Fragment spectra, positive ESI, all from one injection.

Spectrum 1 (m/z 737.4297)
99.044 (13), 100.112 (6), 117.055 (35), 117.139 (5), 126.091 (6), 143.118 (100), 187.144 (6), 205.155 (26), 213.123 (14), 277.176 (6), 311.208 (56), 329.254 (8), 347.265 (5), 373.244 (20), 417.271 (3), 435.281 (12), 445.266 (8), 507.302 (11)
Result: Fragments with one fitting formula: 143.118 C7H15N2O+, 126.091 C7H12NO+, 117.055 C5H9O3+, 100.112 C6H14N+, 99.044 C5H7O2+. No formula scored well. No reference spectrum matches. Observed at 232 s.

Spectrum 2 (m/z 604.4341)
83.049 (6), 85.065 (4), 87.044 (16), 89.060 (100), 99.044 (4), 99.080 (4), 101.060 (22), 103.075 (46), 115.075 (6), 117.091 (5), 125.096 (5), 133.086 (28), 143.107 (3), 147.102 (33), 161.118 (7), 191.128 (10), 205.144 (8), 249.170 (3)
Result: Ranked ion formulas (unconfirmed): C32H63NO7P+ (100% of fragment height). Top candidate: [M+H]+ of C32H62NO7P. Under C32H63NO7P+: main product ions: 205.144 C10H21O4+, 191.128 C9H19O4+, 161.118 C8H17O3+, 147.102 C7H15O3+, 125.096 C8H13O+, 117.091 C6H13O2+, 115.075 C6H11O2+, 103.075 C5H11O2+, 101.060 C5H9O2+, 99.080 C6H11O+, 99.044 C5H7O2+, 87.044 C4H7O2+, 85.065 C5H9O+, 83.049 C5H7O+. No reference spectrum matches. Observed at 234 s.

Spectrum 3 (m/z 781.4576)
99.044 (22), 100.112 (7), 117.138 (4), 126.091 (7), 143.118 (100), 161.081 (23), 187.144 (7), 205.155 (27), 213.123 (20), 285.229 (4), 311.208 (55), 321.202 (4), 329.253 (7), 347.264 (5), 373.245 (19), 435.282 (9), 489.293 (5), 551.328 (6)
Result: Ion formula probably C38H69O16+. This ion alone may not settle the call. Some main peaks are unassigned, so the spectrum may be mixed. Observed at 235 s.

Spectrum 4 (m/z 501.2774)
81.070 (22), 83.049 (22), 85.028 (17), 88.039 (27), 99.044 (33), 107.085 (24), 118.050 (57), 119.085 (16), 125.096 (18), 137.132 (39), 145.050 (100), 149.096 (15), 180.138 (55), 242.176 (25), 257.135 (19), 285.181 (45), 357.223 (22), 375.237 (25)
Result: Fragments with one fitting formula: 137.132 C10H17+, 119.085 C9H11+, 118.050 C4H8NO3+, 107.085 C8H11+, 99.044 C5H7O2+, 88.039 C3H6NO2+, 85.028 C4H5O2+, 83.049 C5H7O+, 81.070 C6H9+. Ranked ion formulas (unconfirmed): C28H41N2O4S+ (96% of fragment height). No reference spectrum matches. Observed at 252 s.

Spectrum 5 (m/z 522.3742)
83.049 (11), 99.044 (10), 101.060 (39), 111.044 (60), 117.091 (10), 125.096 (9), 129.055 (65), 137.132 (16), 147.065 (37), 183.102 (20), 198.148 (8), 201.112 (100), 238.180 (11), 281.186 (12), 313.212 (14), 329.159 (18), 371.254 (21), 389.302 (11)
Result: Fragments with one fitting formula: 137.132 C10H17+, 129.055 C6H9O3+, 125.096 C8H13O+, 117.091 C6H13O2+, 111.044 C6H7O2+, 101.060 C5H9O2+, 99.044 C5H7O2+, 83.049 C5H7O+. No formula scored well. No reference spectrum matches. Observed at 265 s.

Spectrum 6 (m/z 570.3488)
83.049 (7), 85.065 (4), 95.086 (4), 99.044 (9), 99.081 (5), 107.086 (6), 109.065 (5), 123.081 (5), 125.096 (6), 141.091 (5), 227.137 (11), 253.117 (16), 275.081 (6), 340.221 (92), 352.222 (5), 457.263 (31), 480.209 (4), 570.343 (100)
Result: Fragments with one fitting formula: 141.091 C8H13O2+, 125.096 C8H13O+, 123.081 C8H11O+, 109.065 C7H9O+, 107.086 C8H11+, 99.081 C6H11O+, 99.044 C5H7O2+, 83.049 C5H7O+. No formula scored well. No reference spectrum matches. Observed at 267 s.

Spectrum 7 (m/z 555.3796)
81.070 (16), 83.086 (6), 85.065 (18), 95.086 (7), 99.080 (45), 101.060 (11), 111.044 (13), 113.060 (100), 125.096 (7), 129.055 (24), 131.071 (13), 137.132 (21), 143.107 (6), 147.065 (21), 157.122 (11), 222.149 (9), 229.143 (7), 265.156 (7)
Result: Ranked ion formulas (unconfirmed): C33H51N2O5+ (97% of fragment height). Under C33H51N2O5+: fragments: 265.156 C14H21N2O3+, 229.143 C12H21O4+, 222.149 C13H20NO2+, 157.122 C9H17O2+, 147.065 C6H11O4+, 143.107 C8H15O2+, 137.132 C10H17+, 131.071 C6H11O3+, 129.055 C6H9O3+, 125.096 C8H13O+, 113.060 C6H9O2+, 111.044 C6H7O2+, 101.060 C5H9O2+, 99.080 C6H11O+, 95.086 C7H11+, 85.065 C5H9O+, 83.086 C6H11+, 81.070 C6H9+. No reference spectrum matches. Observed at 270 s.

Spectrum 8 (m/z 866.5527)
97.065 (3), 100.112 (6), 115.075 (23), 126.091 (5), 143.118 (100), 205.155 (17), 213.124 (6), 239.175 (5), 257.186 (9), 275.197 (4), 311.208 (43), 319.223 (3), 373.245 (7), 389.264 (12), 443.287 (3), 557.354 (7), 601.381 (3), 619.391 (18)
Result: Fragments with one fitting formula: 143.118 C7H15N2O+, 126.091 C7H12NO+, 115.075 C6H11O2+, 100.112 C6H14N+. No formula scored well. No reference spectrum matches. Observed at 272 s.

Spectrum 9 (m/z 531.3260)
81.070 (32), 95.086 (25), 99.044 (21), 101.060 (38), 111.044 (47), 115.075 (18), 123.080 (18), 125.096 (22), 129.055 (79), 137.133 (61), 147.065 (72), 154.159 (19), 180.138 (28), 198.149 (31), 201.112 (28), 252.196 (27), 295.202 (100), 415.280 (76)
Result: Ion formula probably C26H47N2O9+. Observed at 274 s.
Assigned peaks: 415.280 C21H39N2O6+; 295.202 C16H27N2O3+; 252.196 C15H26NO2+; 201.112 C10H17O4+; 198.149 C11H20NO2+; 180.138 C11H18NO+; 154.159 C10H20N+; 147.065 C6H11O4+; 137.133 C10H17+; 129.055 C6H9O3+; 125.096 C8H13O+; 123.080 C8H11O+; 115.075 C6H11O2+; 111.044 C6H7O2+; 101.060 C5H9O2+; 99.044 C5H7O2+; 95.086 C7H11+; 81.070 C6H9+

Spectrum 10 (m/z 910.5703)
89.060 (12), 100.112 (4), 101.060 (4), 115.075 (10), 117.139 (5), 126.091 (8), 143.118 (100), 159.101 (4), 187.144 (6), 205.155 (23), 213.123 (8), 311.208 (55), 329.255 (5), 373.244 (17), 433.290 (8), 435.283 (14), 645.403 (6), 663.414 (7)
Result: Fragments with one fitting formula: 143.118 C7H15N2O+, 126.091 C7H12NO+, 117.139 C6H17N2+, 115.075 C6H11O2+, 89.060 C4H9O2+. No formula scored well. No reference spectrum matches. Observed at 277 s.

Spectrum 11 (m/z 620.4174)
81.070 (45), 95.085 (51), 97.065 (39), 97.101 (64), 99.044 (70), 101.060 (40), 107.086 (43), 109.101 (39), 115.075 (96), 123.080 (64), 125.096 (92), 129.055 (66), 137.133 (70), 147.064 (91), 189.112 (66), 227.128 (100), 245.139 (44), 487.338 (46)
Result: Fragments with one fitting formula: 137.133 C10H17+, 129.055 C6H9O3+, 125.096 C8H13O+, 123.080 C8H11O+, 115.075 C6H11O2+, 109.101 C8H13+, 107.086 C8H11+, 101.060 C5H9O2+, 99.044 C5H7O2+, 97.101 C7H13+, 97.065 C6H9O+, 95.085 C7H11+, 81.070 C6H9+. Ranked ion formulas (unconfirmed): C35H58NO8+ (91% of fragment height). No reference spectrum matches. Observed at 284 s.

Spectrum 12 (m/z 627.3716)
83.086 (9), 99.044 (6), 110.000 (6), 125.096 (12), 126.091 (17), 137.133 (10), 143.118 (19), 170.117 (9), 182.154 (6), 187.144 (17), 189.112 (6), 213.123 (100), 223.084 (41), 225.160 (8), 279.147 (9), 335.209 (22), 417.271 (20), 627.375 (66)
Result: Fragments with one fitting formula: 143.118 C7H15N2O+, 137.133 C10H17+, 126.091 C7H12NO+, 125.096 C8H13O+, 99.044 C5H7O2+, 83.086 C6H11+. No formula scored well. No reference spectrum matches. Observed at 286 s.

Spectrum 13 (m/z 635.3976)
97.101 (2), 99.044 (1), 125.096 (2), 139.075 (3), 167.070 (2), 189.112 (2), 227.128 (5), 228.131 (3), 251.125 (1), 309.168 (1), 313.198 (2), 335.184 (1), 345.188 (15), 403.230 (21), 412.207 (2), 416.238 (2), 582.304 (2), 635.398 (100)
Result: Fragments with one fitting formula: 99.044 C5H7O2+, 97.101 C7H13+. No formula scored well. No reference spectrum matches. Observed at 287 s.

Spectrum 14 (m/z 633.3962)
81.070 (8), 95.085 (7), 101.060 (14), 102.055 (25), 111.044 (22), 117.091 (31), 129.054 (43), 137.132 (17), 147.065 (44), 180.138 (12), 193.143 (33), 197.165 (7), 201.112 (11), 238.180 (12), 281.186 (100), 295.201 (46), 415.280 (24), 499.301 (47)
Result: Fragments with one fitting formula: 137.132 C10H17+, 129.054 C6H9O3+, 117.091 C6H13O2+, 111.044 C6H7O2+, 102.055 C4H8NO2+, 101.060 C5H9O2+, 95.085 C7H11+, 81.070 C6H9+. Ranked ion formulas (unconfirmed): C31H57N2O11+ (100% of fragment height). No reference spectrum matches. Observed at 293 s.

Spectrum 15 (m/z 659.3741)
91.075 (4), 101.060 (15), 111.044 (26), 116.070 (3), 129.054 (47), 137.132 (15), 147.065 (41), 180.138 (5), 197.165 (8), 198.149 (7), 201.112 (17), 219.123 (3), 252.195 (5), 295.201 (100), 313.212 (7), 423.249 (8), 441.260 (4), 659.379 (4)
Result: Fragments with one fitting formula: 137.132 C10H17+, 129.054 C6H9O3+, 111.044 C6H7O2+, 101.060 C5H9O2+. Ranked ion formulas (unconfirmed): C32H55N2O12+ (100% of fragment height). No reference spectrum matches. Observed at 296 s.

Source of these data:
Source given for the study: Homo sapiens
MS platform: Q Exactive
Material: surface swab
Extract: ethanol
Setting: house
Project: Homechem LCMS data
Keywords: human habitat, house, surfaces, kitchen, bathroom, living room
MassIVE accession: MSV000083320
